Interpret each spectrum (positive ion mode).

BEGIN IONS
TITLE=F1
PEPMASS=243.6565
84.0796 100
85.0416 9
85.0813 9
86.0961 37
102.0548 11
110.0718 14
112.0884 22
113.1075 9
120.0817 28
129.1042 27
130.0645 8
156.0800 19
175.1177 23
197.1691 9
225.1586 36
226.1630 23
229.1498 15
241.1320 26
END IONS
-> No confident formula. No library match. Observed at 69 s.

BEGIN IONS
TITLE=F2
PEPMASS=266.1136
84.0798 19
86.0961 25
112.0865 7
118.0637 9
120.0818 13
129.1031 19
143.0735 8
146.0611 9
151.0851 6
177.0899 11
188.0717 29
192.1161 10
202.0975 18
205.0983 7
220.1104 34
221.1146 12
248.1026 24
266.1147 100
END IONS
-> C12H16N3O4+; most likely C12H15N3O4 as [M+H]+. No structure assigned. A better scan would help confirm this. Estimated probability 0.82. Observed at 77 s.
Assigned peaks: m/z 86.0961 C5H12N+; m/z 112.0865 C5H10N3+; m/z 120.0818 C8H10N+; m/z 129.1031 C6H13N2O+; m/z 143.0735 C10H9N+•; m/z 146.0611 C9H8NO+; m/z 177.0899 C9H11N3O+•; m/z 188.0717 C11H10NO2+ loss of CH6N2O2; m/z 202.0975 C11H12N3O+ loss of CH2O2 + H2O; m/z 205.0983 C11H13N2O2+ loss of CH3NO2; m/z 248.1026 C12H14N3O3+ loss of H2O; m/z 266.1147 precursor

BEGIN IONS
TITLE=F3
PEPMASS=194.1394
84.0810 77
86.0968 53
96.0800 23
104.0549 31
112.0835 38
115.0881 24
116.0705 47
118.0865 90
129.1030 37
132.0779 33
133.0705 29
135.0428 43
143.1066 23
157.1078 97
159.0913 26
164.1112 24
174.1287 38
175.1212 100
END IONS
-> Best ion formula, uncertain: C9H16N5+. A better scan would help confirm this. Some main peaks are unassigned, so the spectrum may be mixed. Observed at 68 s.

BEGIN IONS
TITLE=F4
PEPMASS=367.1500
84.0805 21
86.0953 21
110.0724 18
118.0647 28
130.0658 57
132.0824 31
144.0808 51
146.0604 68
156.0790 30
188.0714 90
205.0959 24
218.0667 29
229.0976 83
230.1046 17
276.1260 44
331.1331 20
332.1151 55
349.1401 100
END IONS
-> Likely 1-beta-D-Glucopyranosyl-L-tryptophan, NC(Cc1cn(C2OC(CO)C(O)C(O)C2O)c2ccccc12)C(=O)O or a close isomer (C17H22N2O7, [M+H]+). Estimated probability 0.74. Observed at 78 s.
Structure candidates for C17H22N2O7 [M+H]+, most likely first: 1-beta-D-Glucopyranosyl-L-tryptophan, NC(Cc1cn(C2OC(CO)C(O)C(O)C2O)c2ccccc12)C(=O)O: 0.11; Tryptophan 2-C-mannoside, NC(Cc1c(C2OC(CO)C(O)C(O)C2O)[nH]c2ccccc12)C(=O)O: 0.11; none of these: 0.78
Assigned peaks: m/z 84.0805 C5H10N+; m/z 118.0647 C8H8N+; m/z 130.0658 C9H8N+; m/z 144.0808 C10H10N+; m/z 146.0604 C9H8NO+; m/z 188.0714 C11H10NO2+; m/z 218.0667 C8H12NO6+; m/z 229.0976 C13H13N2O2+; m/z 230.1046 C13H14N2O2+•; m/z 332.1151 C17H18NO6+ loss of H2O + NH3; m/z 349.1401 C17H21N2O6+ loss of H2O

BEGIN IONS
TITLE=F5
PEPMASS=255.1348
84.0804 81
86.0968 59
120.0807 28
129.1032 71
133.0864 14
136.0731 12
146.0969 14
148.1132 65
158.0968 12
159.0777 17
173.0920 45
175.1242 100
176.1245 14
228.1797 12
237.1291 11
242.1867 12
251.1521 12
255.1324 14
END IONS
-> Best ion formula, uncertain: C12H19N2O4+. Estimated probability 0.77. Observed at 67 s.
Assigned peaks: m/z 84.0804 C5H10N+; m/z 86.0968 C5H12N+; m/z 120.0807 C8H10N+; m/z 129.1032 C6H13N2O+; m/z 133.0864 C6H13O3+; m/z 146.0969 C10H12N+; m/z 148.1132 C10H14N+; m/z 158.0968 C11H12N+ loss of CH7NO4; m/z 159.0777 C6H11N2O3+ loss of C6H8O; m/z 173.0920 C7H13N2O3+ loss of C5H6O; m/z 175.1242 C11H15N2+ loss of CH4O4; m/z 255.1324 precursor

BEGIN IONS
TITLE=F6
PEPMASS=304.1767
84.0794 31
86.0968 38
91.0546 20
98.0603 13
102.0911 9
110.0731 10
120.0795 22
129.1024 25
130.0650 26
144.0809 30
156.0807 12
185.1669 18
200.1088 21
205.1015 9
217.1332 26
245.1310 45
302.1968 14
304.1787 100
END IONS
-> Composition C15H22N5O2+; not identified further. A better scan would help confirm this. Observed at 80 s.

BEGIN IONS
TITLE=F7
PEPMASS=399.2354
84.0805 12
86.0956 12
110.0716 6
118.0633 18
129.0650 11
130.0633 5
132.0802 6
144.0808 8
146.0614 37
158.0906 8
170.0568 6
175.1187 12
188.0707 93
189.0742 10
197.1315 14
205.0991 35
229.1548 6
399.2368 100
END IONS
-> Tentatively Pyroglutamylisoleucylarginine, CCC(C)C(NC(=O)C1CCC(=O)N1)C(=O)NC(CCCN=C(N)N)C(=O)O or a related isomer (C17H30N6O5, [M+H]+). Estimated probability 0.66. Observed at 81 s.
Assigned peaks: m/z 84.0805 C5H10N+; m/z 86.0956 C5H12N+; m/z 110.0716 C5H8N3+; m/z 132.0802 C9H10N+; m/z 144.0808 C10H10N+; m/z 170.0568 C6H8N3O3+; m/z 175.1187 C6H15N4O2+; m/z 188.0707 C11H10NO2+; m/z 229.1548 C11H21N2O3+; m/z 399.2368 precursor

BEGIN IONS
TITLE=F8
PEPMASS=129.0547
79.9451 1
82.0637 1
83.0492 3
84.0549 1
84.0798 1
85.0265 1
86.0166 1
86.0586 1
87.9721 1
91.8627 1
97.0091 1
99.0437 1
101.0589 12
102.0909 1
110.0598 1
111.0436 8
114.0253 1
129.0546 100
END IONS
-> C6H9O3+; most likely C6H8O3 as [M+H]+. No structure assigned. A better scan would help confirm this. Estimated probability 0.88. Observed at 69 s.
Structure candidates for C6H8O3 [M+H]+, most likely first: Sotolon, CC1=C(O)C(=O)OC1C: 0.12; 2,3-dihydroxy-4-methylcyclopent-2-en-1-one, CC1CC(=O)C(O)=C1O: 0.04; 2,3-dihydroxy-4,4-dimethylcyclobut-2-en-1-one, CC1(C)C(=O)C(O)=C1O: 0.03; 3-hydroxy-2,4-dimethyl-2H-furan-5-one, CC1=C(O)C(C)OC1=O: 0.03; none of these: 0.78
Assigned peaks: m/z 83.0492 C5H7O+ loss of CH2O2; m/z 99.0437 C5H7O2+ loss of CH2O; m/z 101.0589 C5H9O2+ loss of CO; m/z 111.0436 C6H7O2+ loss of H2O; m/z 129.0546 precursor

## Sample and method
Organism: Eggerthella lenta
MS platform: maXis
Preparation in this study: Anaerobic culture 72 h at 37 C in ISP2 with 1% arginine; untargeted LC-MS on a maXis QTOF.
Run details: method: maXis; medium: ISP2 with 1% arginine; time: 72 h; strain: DSM2243DSMZ; setting: anaerobic, 37 C
Project: UCSF E lenta cultures of 30 isolates
MassIVE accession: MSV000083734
